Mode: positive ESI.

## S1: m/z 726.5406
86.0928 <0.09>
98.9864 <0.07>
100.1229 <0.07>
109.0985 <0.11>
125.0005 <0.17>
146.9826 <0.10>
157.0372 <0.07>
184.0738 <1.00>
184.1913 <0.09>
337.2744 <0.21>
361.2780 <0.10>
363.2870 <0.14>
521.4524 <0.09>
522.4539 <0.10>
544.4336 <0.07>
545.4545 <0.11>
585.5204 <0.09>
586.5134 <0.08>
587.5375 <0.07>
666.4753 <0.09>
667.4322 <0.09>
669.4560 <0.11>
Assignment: Ion formula probably C41H77NO7P+. Likely class: Glycerophospholipids. RT 518 s.
Peak assignments: 587.5375 = C39H71O3+; 585.5204 = C39H69O3+; 545.4545 = C35H61O4+; 544.4336 = C34H58NO4+; 522.4539 = C32H60NO4+; 363.2870 = C23H39O3+; 361.2780 = C26H35N+•; 337.2744 = C21H37O3+; 125.0005 = C2H6O4P+

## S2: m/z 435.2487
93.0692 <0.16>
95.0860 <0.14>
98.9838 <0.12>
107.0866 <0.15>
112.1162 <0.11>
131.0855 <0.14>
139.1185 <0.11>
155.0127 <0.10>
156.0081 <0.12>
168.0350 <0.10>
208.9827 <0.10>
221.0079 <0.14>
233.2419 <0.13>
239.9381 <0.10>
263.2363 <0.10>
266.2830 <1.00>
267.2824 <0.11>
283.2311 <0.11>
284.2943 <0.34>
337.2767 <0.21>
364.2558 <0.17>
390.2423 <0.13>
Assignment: Ion formula probably C21H40O7P+. RT 418 s.

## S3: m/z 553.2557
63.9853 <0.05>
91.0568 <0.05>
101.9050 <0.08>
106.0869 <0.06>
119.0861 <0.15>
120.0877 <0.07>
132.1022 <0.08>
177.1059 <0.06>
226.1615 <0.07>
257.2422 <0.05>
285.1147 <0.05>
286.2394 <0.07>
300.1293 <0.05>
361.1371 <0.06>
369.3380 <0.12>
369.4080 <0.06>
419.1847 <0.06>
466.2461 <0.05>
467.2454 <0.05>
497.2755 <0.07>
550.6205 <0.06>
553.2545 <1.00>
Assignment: By mass alone: 119.0861 C9H11+, 106.0869 C4H12NO2+. RT 514 s.

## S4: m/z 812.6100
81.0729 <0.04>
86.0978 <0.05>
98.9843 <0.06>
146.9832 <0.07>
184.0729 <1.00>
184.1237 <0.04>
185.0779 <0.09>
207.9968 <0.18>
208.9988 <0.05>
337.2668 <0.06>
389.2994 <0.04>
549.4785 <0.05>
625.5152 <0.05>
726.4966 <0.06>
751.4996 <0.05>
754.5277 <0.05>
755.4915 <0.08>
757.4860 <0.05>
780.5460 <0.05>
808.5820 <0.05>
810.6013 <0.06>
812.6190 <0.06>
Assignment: Tentatively the lipid PC 38:3 (C46H86NO8P, [M+H]+). RT 522 s.
Peak assignments: 812.6190 = precursor; 625.5152 = C34H74O7P+; 146.9832 = C4H4O4P+; 98.9843 = H4O4P+

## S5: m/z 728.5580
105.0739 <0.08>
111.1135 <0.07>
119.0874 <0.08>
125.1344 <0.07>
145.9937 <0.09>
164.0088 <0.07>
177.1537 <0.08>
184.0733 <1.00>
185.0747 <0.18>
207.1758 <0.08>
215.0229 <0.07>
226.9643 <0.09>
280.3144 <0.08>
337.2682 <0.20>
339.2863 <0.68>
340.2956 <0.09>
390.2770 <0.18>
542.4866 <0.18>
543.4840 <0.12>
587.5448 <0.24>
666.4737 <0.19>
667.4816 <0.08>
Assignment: Ion formula probably C41H79NO7P+. RT 797 s.

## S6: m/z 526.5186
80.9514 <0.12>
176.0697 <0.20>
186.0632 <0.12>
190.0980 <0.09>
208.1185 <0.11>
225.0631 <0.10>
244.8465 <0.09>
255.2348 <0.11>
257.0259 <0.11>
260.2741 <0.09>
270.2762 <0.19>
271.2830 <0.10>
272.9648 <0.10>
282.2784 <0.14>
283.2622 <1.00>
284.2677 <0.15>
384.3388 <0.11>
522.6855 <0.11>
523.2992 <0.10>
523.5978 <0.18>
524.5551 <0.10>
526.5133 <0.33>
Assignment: Ion formula probably C33H68NO3+. RT 635 s.

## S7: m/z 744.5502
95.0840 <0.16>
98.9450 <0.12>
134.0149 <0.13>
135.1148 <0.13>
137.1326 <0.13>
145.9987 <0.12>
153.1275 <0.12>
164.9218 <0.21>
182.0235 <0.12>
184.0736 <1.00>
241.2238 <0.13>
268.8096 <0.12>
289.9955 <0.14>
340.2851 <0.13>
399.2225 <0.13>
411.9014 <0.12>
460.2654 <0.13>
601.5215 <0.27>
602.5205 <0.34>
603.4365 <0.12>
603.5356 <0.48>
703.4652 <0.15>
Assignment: Ion formula probably C41H79NO8P+. RT 633 s.
Peak assignments: 603.5356 = C39H71O4+; 603.4365 = C33H64O7P+; 601.5215 = C39H69O4+; 340.2851 = C20H38NO3+; 153.1275 = C10H17O+; 137.1326 = C10H17+

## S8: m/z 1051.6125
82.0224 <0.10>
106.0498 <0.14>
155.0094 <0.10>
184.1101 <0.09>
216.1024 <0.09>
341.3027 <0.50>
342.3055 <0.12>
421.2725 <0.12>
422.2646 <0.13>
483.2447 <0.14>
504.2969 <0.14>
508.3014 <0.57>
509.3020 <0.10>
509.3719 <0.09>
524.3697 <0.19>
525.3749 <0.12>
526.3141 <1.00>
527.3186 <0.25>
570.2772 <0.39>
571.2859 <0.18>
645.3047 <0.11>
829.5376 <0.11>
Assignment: Ion formula probably C48H97N2O18P2+. Another ion of the same compound would help confirm this. Some main peaks are unassigned, so the spectrum may be mixed. RT 437 s.

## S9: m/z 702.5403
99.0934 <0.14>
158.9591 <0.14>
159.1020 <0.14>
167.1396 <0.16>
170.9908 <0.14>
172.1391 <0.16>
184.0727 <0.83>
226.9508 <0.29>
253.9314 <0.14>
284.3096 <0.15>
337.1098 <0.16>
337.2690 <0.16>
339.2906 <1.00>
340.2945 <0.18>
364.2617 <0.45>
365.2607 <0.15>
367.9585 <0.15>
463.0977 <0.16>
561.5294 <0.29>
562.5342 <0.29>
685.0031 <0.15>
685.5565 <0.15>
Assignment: Ion formula probably C39H77NO7P+. This scan alone may not settle the call. RT 787 s.

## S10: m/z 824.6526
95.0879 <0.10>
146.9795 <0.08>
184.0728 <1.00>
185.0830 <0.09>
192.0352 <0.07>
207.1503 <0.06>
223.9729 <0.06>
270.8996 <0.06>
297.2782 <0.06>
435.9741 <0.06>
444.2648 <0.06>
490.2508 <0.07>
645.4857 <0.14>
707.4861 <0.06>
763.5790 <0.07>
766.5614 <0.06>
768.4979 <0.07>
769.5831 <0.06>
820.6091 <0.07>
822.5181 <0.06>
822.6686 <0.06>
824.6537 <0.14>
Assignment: C48H91NO7P+; most likely C48H90NO7P as [M+H]+. No structure assigned. Likely class: Glycerophospholipids. RT 601 s.
Peak assignments: 824.6537 = precursor; 645.4857 = C36H70O7P+; 444.2648 = C26H39NO3P+; 297.2782 = C19H37O2+

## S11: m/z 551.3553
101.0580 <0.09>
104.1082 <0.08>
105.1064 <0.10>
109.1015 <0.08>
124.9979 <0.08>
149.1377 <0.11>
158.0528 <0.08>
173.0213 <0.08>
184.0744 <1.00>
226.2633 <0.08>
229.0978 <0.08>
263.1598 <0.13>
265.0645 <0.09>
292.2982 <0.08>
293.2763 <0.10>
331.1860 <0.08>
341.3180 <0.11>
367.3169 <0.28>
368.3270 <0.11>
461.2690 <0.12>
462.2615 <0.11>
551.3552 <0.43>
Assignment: By mass alone: 109.1015 C8H13+. RT 445 s.

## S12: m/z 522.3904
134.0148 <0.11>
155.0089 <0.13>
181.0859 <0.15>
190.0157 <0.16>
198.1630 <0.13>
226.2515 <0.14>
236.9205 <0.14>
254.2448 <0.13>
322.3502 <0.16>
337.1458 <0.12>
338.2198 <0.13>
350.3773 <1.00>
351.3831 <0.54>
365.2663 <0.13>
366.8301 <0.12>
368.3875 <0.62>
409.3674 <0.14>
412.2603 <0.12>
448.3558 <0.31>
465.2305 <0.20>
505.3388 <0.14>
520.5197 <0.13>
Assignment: C27H57NO6P+; most likely C27H56NO6P as [M+H]+. No structure assigned. RT 551 s.

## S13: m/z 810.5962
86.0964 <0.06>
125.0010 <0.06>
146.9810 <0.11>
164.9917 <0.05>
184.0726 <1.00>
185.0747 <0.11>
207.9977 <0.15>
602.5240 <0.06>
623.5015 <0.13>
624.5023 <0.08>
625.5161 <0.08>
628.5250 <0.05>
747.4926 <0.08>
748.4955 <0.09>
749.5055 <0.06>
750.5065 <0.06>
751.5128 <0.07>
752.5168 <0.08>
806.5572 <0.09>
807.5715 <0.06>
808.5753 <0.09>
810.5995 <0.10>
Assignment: Likely the lipid PC 38:4 (C46H84NO8P, [M+H]+). RT 577 s.
Peak assignments: 810.5995 = precursor; 752.5168 = C42H75NO8P+; 623.5015 = C34H72O7P+; 602.5240 = C35H73NO4P+; 86.0964 = C5H12N+

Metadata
Sample origin: Homo sapiens
Acquired on: maXis
Study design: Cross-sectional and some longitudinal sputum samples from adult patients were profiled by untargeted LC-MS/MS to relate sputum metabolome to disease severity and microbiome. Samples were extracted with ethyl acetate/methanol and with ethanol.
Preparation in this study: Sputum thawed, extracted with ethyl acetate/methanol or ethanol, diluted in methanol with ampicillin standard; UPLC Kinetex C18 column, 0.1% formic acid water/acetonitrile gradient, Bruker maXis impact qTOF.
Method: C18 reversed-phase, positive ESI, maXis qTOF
Material: sputum
Title: Cross Sectional CF Sputum Samples
Tags: cystic fibrosis, sputum
Repository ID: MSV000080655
